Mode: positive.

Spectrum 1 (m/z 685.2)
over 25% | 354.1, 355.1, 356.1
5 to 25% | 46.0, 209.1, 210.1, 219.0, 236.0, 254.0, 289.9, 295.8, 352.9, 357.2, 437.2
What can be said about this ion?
Tentatively benzyl N-[(2S)-4-chloro-3-oxo-1-phenylbutan-2-yl]carbamate, O=C(NC(Cc1ccccc1)C(=O)CCl)OCc1ccccc1 or a related isomer (C18H18ClNO3, [2M+Na]+). Another ion of the same compound would help confirm this. Observed at 5.5 min.

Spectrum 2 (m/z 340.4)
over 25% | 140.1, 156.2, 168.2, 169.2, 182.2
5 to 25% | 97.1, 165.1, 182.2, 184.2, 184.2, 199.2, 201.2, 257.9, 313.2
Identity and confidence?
[M+H]+ of C21H45N3; best candidate, uncertain: hexetidine, CCCCC(CC)CN1CN(CC(CC)CCCC)CC(C)(N)C1. Observed at 3.9 min.

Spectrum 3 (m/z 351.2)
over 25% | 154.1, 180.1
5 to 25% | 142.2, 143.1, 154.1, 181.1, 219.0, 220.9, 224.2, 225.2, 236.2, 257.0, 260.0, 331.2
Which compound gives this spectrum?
Likely O=C(O)C1=CCCN(CCON=C(c2ccccc2)c2ccccc2)C1 (C21H22N2O3, [M+H]+). Observed at 4.1 min.

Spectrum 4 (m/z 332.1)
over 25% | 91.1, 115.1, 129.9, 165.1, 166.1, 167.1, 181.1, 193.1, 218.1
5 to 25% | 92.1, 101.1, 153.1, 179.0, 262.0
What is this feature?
[M+H]+ of C18H18ClNO3; best candidate, uncertain: benzyl N-[(2S)-4-chloro-3-oxo-1-phenylbutan-2-yl]carbamate, O=C(NC(Cc1ccccc1)C(=O)CCl)OCc1ccccc1. Observed at 4.7 min.

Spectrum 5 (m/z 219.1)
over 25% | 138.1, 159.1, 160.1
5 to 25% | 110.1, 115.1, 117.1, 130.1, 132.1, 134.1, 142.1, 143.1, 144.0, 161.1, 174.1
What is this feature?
Tentatively N-Acetylserotonin, CC(=O)NCCc1c[nH]c2ccc(O)cc12 or a related isomer (C12H14N2O2, [M+H]+). Observed at 3.0 min.
Chance of each structure for C12H14N2O2 [M+H]+: N-Acetylserotonin, CC(=O)NCCc1c[nH]c2ccc(O)cc12 (24%) | other (76%)

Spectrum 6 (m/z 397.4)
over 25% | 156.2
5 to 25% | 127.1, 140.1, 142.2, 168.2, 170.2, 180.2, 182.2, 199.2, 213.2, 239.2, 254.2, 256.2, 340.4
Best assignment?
Best ion formula, uncertain: C23H49N4O+. Observed at 5.5 min.

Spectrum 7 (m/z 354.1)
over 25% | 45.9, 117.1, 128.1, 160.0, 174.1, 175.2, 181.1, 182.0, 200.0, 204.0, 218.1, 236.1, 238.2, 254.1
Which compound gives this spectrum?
Best ion formula, uncertain: C18H18ClNNaO3+. Another ion of the same compound would help confirm this. Observed at 5.4 min.

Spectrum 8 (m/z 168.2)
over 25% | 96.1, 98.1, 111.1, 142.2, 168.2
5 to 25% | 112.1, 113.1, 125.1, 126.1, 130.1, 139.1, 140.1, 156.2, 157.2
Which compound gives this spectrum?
Composition C11H22N+; not identified further. May be an in-source fragment. Observed at 5.6 min.

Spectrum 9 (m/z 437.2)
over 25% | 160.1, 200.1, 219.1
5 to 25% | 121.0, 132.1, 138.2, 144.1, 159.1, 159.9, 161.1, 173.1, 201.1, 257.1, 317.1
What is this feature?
Best ion formula, uncertain: C24H29N4O4+. Another ion of the same compound would help confirm this. Observed at 3.0 min.

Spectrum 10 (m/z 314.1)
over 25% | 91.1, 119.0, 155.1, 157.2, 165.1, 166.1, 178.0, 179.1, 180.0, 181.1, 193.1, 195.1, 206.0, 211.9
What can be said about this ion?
Best ion formula, uncertain: C18H20NO4+. Observed at 4.7 min.

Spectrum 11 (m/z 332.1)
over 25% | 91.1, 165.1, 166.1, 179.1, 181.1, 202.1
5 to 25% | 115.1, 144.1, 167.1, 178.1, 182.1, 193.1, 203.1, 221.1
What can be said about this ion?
Tentatively benzyl N-[(2S)-4-chloro-3-oxo-1-phenylbutan-2-yl]carbamate, O=C(NC(Cc1ccccc1)C(=O)CCl)OCc1ccccc1 or a related isomer (C18H18ClNO3, [M+H]+). Likely class: Benzene and substituted derivatives. Observed at 5.5 min.
Chance of each structure for C18H18ClNO3 [M+H]+: benzyl N-[(2S)-4-chloro-3-oxo-1-phenylbutan-2-yl]carbamate, O=C(NC(Cc1ccccc1)C(=O)CCl)OCc1ccccc1 (43%) | other (57%)

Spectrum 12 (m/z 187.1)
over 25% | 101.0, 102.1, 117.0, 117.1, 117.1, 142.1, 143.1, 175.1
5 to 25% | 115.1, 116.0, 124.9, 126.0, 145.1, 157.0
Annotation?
Best ion formula, uncertain: C11H11N2O+. Another ion of the same compound would help confirm this. Observed at 1.3 min.

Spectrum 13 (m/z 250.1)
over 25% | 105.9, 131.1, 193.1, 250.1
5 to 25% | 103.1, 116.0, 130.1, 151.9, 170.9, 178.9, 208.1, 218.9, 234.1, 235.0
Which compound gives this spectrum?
Best ion formula, uncertain: C16H16N3+. Observed at 3.7 min.

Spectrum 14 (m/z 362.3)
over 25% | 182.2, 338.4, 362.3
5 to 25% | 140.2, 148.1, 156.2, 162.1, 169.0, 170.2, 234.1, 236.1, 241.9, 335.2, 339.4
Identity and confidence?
Composition C21H45N3Na+; not identified further. Another ion of the same compound would help confirm this. Observed at 5.5 min.

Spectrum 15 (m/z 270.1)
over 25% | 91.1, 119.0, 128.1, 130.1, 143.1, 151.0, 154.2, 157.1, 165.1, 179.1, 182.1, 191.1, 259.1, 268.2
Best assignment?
Best ion formula, uncertain: C17H20NO2+. Observed at 4.7 min.

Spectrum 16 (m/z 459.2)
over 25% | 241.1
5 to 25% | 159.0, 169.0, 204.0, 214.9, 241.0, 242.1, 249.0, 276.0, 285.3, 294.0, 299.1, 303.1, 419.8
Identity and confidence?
Tentatively N-Acetylserotonin, CC(=O)NCCc1c[nH]c2ccc(O)cc12 or a related isomer (C12H14N2O2, [2M+Na]+). Another ion of the same compound would help confirm this. Observed at 2.9 min.

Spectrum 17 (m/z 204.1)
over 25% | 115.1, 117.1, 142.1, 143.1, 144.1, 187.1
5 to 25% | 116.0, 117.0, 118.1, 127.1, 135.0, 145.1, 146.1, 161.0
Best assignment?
Likely formula C11H13N3O ([M+H]+, ion C11H14N3O+). Observed at 1.3 min.
Chance of each structure for C11H13N3O [M+H]+: 5-Carboxamidotryptamine, NCCc1c[nH]c2ccc(C(N)=O)cc12 (46%) | NC(=O)NCCc1c[nH]c2ccccc12 (7%) | other (47%)

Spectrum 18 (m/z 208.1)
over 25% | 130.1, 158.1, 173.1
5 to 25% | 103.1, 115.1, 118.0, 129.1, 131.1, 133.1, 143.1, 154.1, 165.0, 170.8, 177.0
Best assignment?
Best ion formula, uncertain: C11H11ClNO+. Observed at 4.0 min.

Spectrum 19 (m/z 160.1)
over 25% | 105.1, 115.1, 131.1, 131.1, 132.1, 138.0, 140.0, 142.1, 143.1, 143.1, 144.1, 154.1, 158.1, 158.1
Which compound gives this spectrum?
Best ion formula, uncertain: C10H10NO+. May be an in-source fragment. Observed at 3.0 min.

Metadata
Acquired on: maXis
Run type: standard
Dose: 10 µM
Extract: methanol
Study: NIH Pharmacologically Active Library
